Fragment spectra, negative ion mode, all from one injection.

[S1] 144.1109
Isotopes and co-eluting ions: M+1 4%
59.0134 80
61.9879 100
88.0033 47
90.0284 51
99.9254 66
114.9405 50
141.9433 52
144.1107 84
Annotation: Tentative composition C8H15O2-. What was isolated is the M+1 isotope of that ion. Eluted at 22.4 min. CE 35.

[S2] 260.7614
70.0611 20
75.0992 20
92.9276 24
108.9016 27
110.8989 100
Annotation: Reads as inorganic or metal-containing ion. Estimated probability 0.65. Eluted at 22.5 min. CE 35.

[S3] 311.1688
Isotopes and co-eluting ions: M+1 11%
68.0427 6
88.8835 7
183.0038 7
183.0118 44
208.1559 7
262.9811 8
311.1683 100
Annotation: Tentatively C11-LAS, CCCCCCC(CCCC)c1ccc(S(=O)(=O)O)cc1 or a related isomer (C17H28O3S, [M-H]-). Estimated probability 0.69. Eluted at 22.5 min. CE 35.
Assigned peaks: 183.0118 = C8H7O3S-; 311.1683 = C17H27O3S- precursor
Possible structures for C17H28O3S [M-H]- (probability): C11-LAS, CCCCCCC(CCCC)c1ccc(S(=O)(=O)O)cc1, p=0.23; 4-undecan-3-ylbenzenesulfonic acid, CCCCCCCCC(CC)c1ccc(S(=O)(=O)O)cc1, p=0.13; 4-undecylbenzenesulfonic acid, CCCCCCCCCCCc1ccc(S(=O)(=O)O)cc1, p=0.06; none of these, p=0.58

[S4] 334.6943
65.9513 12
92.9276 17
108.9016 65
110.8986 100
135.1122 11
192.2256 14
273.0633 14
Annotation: Reads as inorganic or metal-containing ion. Estimated probability 0.80. Eluted at 22.4 min. CE 35.

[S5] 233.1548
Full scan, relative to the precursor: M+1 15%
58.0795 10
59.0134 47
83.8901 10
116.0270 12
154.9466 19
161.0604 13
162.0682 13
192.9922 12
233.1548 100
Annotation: Likely formula C15H22O2 ([M-H]-, ion C15H21O2-). Estimated probability 0.78. Eluted at 22.4 min. CE 35.
Assigned peaks: 59.0134 = C2H3O2-; 161.0604 = C10H9O2-; 162.0682 = C10H10O2-•; 233.1548 = C15H21O2- precursor

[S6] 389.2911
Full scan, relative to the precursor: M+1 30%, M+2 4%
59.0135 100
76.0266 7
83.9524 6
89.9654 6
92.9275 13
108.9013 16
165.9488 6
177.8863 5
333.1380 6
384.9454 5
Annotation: Tentative composition C21H41O6-. A better scan would help confirm this. Estimated probability 0.77. Eluted at 22.5 min. CE 35.
Assigned peaks: 59.0135 = C2H3O2-

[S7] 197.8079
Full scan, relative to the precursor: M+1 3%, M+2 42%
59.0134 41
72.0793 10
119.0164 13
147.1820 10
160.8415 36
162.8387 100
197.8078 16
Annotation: Reads as inorganic or metal-containing ion. Estimated probability 0.80. Eluted at 22.4 min. CE 35.

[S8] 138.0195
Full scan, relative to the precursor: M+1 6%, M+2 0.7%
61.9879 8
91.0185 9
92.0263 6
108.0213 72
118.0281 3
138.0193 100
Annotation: Composition C6H4NO3-; not identified further. Eluted at 22.4 min. CE 35.

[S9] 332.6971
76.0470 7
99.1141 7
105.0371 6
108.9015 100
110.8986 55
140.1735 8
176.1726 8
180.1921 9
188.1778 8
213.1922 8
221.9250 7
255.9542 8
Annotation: Reads as inorganic or metal-containing ion. A better scan would help confirm this. Estimated probability 0.78. Eluted at 22.4 min. CE 35.

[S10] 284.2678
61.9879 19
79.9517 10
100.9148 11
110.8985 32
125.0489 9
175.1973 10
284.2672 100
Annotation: Tentative composition C18H35O2-. What was isolated is the M+1 isotope of that ion. Eluted at 22.5 min. CE 35.

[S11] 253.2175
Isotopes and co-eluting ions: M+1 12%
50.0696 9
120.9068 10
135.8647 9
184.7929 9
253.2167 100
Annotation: Tentative composition C16H29O2-. Eluted at 22.4 min. CE 35.

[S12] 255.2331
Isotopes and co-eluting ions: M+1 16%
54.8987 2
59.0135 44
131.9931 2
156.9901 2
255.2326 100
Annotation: Likely formula C16H32O2 ([M-H]-, ion C16H31O2-). Estimated probability 0.73. Eluted at 22.4 min. CE 35.
Assigned peaks: 59.0135 = C2H3O2-; 255.2326 = C16H31O2- precursor
Possible structures for C16H32O2 [M-H]- (probability): tetradecan-2-yl acetate, CCCCCCCCCCCCC(C)OC(C)=O, p=0.09; tetradecan-6-yl acetate, CCCCCCCCC(CCCCC)OC(C)=O, p=0.07; tetradecan-7-yl acetate, CCCCCCCC(CCCCCC)OC(C)=O, p=0.06; none of these, p=0.78

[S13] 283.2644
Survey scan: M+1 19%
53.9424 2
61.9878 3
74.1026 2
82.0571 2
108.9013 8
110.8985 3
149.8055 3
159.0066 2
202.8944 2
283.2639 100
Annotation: Tentative composition C18H35O2-. Eluted at 22.4 min. CE 35.

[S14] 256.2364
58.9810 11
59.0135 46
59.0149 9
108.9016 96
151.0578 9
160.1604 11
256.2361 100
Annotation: Composition C16H31O2-; not identified further. What was isolated is the M+1 isotope of that ion. The spectrum may be mixed. Eluted at 22.5 min. CE 35.

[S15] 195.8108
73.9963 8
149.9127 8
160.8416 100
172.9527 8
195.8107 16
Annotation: Reads as inorganic or metal-containing ion. Estimated probability 0.65. Eluted at 22.4 min. CE 35.

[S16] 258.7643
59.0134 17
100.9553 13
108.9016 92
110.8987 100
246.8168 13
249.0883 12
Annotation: Reads as inorganic or metal-containing ion. A better scan would help confirm this. Estimated probability 0.78. Eluted at 22.4 min. CE 35.

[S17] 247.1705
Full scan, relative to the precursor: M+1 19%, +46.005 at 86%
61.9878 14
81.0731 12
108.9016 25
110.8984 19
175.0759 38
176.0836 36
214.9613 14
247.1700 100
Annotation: Tentative composition C16H23O2-. Eluted at 22.4 min. CE 35.

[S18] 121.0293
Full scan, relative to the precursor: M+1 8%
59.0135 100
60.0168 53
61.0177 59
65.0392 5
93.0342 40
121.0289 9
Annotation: Likely formula C7H6O2 ([M-H]-, ion C7H5O2-). Eluted at 22.4 min. CE 35.

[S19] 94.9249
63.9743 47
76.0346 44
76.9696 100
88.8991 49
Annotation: Reads as inorganic or metal-containing ion. Estimated probability 0.65. Eluted at 22.5 min. CE 35.

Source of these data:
Species: Vibrio cholerae
MS platform: Thermo Fusion Orbitrap
Method: hilic neg
Strain: N16961 background
Material: bacterial cells
Run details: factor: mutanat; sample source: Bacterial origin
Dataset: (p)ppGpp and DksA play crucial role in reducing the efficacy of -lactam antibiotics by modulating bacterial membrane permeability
